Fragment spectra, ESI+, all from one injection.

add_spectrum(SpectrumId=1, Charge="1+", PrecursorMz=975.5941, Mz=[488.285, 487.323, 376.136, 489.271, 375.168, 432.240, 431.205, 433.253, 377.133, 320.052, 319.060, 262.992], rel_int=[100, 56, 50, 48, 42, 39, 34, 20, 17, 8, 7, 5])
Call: Best ion formula, uncertain: C58H87O8P2+. The selected precursor is its M+2 isotope peak. Confidence 0.71. It comes off at 2.8 min.

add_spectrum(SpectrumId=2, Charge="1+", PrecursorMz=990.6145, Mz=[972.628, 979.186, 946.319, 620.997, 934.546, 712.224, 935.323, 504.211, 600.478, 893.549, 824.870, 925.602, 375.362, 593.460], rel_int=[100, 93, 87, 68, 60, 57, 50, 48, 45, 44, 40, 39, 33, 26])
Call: Best ion formula, uncertain: C58H90NO8P2+. Another ion of the same compound would help confirm this. It comes off at 2.8 min.

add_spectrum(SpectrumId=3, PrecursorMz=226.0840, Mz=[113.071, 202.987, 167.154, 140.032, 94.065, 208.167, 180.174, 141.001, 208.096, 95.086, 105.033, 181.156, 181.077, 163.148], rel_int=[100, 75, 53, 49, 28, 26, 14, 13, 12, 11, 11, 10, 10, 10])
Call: Low-mass fragments fit 113.071 C5H9N2O+, 95.086 C7H11+, 94.065 C6H8N+. No formula scored well. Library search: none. It comes off at 3.1 min.

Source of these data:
Organism or sample type: Homo sapiens
Mass spectrometer: LTQ Orbitrap Velos
Study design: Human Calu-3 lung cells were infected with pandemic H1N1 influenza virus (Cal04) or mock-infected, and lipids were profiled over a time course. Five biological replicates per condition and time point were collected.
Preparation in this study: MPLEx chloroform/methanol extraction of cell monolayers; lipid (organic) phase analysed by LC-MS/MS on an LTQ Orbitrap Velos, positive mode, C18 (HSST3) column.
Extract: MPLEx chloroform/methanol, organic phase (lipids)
Material: cultured lung cells, lipid extract
Treatment: mock infection
Strain: Calu-3
Method: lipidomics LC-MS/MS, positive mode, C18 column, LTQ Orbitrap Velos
Time: 24 h
Title: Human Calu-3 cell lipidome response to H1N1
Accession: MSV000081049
